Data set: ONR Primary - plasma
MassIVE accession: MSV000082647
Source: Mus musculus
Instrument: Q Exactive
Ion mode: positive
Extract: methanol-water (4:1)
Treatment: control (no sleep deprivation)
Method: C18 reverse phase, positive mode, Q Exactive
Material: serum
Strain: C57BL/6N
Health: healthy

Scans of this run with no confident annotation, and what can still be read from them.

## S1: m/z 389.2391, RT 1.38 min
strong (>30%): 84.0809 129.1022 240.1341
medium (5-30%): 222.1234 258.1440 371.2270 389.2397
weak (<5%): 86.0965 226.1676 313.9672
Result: Tentatively Glu-Lys-Leu, CC(C)CC(NC(=O)C(CCCCN)NC(=O)C(N)CCC(=O)O)C(=O)O or a related isomer (C17H32N4O6, [M+H]+). Class: Polypeptides. (p = 0.50).
Annotated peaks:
84.0809 C5H10N+
86.0965 C5H12N+
129.1022 C6H13N2O+
240.1341 C11H18N3O3+
258.1440 C11H20N3O4+
389.2397 C17H33N4O6+ precursor
Candidates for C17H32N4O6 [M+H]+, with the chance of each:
Glu-Lys-Leu, CC(C)CC(NC(=O)C(CCCCN)NC(=O)C(N)CCC(=O)O)C(=O)O, p=14%
Glu-Lys-Ile, CCC(C)C(NC(=O)C(CCCCN)NC(=O)C(N)CCC(=O)O)C(=O)O, p=5%
none of these, p=81%

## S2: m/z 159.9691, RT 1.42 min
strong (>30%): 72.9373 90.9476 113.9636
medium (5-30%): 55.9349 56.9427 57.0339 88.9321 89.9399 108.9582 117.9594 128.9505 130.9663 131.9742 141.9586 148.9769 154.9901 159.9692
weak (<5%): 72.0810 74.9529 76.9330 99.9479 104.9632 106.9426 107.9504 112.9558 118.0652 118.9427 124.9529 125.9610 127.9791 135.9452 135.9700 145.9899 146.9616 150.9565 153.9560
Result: Reads as inorganic or metal-containing ion. (p = 0.80)

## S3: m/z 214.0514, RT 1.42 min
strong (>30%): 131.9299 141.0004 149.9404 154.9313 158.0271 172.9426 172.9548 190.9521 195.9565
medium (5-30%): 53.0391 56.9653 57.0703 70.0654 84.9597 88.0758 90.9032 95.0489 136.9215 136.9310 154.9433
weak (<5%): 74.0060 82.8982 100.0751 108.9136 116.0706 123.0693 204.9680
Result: Reads as metal adduct ion. (p = 0.78)

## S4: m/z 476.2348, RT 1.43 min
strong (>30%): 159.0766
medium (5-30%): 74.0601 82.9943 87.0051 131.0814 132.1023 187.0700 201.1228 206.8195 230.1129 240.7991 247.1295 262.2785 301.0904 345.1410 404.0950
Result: Fragments with one fitting formula: 159.0766 C6H11N2O3+, 132.1023 C6H14NO2+, 131.0814 C5H11N2O2+, 74.0601 C3H8NO+.

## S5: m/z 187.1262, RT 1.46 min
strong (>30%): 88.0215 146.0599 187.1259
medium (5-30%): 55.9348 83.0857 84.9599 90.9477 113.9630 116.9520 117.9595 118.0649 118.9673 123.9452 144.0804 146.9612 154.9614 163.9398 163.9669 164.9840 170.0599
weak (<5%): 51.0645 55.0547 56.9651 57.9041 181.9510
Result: Tentative composition C9H19N2S+. This spectrum alone may not be enough to confirm it.

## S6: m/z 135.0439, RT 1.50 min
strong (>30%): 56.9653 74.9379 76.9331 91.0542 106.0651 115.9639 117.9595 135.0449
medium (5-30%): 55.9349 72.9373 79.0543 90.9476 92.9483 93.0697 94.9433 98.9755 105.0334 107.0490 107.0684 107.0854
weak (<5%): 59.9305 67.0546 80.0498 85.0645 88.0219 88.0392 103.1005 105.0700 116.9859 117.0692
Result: Tentative composition C8H7O2+. This spectrum alone may not be enough to confirm it.

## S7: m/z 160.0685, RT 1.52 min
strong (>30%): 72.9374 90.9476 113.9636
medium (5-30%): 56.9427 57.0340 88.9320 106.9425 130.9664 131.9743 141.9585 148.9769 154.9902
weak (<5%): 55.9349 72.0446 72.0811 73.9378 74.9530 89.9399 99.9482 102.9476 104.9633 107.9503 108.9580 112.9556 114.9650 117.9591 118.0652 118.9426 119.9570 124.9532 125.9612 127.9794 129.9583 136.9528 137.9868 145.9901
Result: Reads as inorganic or metal-containing ion. (p = 0.80)

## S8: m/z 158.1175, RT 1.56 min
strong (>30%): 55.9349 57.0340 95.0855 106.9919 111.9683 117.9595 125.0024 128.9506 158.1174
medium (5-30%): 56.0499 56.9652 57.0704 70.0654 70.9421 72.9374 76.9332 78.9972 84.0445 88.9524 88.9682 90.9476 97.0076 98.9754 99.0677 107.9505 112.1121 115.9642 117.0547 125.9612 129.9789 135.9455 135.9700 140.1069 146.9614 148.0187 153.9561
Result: Tentative composition C8H16NO2+. Some main peaks are unassigned, so the spectrum may be mixed.

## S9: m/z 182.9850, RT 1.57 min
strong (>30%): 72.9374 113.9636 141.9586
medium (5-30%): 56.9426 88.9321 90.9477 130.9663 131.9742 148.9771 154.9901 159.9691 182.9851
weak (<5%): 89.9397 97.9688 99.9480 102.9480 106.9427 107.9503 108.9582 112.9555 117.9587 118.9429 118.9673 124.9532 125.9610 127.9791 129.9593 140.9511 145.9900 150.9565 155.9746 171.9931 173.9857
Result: Reads as inorganic or metal-containing ion. (p = 0.80)

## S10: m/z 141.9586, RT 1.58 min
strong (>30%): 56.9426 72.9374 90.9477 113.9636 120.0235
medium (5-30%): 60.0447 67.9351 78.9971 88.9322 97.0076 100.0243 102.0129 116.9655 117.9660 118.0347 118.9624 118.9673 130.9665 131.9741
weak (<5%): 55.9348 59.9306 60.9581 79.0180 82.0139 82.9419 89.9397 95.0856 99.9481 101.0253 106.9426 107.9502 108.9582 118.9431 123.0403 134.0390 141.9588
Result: Reads as inorganic or metal-containing ion. (p = 0.80)

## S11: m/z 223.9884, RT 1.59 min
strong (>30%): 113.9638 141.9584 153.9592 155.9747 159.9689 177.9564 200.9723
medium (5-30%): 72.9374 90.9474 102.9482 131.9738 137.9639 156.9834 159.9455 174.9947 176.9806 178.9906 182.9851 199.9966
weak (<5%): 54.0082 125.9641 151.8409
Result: Reads as inorganic or metal-containing ion. (p = 0.80)

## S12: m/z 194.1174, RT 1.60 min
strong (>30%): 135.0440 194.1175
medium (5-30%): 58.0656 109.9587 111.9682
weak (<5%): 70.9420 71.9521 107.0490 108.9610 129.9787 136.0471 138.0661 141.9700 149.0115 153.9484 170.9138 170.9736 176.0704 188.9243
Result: C11H16NO2+; most likely C11H15NO2 as [M+H]+. No structure assigned. This scan alone may not settle the call. (p = 0.84).
Annotated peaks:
58.0656 C3H8N+
107.0490 C7H7O+
135.0440 C8H7O2+
194.1175 C11H16NO2+ precursor

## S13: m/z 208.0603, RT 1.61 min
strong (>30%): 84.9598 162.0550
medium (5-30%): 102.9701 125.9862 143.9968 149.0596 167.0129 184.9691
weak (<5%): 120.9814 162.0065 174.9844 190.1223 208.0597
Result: Tentative composition C10H10NO4+. Another ion of the same compound would help confirm this. Some main peaks are unassigned, so the spectrum may be mixed.

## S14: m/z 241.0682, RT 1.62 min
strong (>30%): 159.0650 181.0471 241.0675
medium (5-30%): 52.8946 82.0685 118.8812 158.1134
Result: [M+Na]+ of C9H14O6; best candidate, uncertain: triacetin, CC(=O)OCC(COC(C)=O)OC(C)=O. (p = 0.57).
Annotated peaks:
159.0650 C7H11O4+
181.0471 C7H10NaO4+
241.0675 C9H14NaO6+ precursor
Candidates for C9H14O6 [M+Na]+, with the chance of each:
triacetin, CC(=O)OCC(COC(C)=O)OC(C)=O, p=57%
dimethyl 3-acetyloxypentanedioate, COC(=O)CC(CC(=O)OC)OC(C)=O, p=4%
none of these, p=39%

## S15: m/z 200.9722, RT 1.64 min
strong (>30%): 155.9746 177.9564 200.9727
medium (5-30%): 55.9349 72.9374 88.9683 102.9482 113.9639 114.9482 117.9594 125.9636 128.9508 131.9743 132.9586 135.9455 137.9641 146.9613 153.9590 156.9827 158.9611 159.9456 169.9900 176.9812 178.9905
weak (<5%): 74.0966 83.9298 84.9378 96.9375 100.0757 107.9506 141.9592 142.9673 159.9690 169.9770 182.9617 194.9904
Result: Reads as inorganic or metal-containing ion. (p = 0.80)

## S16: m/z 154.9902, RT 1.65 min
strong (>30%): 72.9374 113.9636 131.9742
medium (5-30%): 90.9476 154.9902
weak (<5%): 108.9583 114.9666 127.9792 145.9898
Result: Reads as inorganic or metal-containing ion. (p = 0.80)
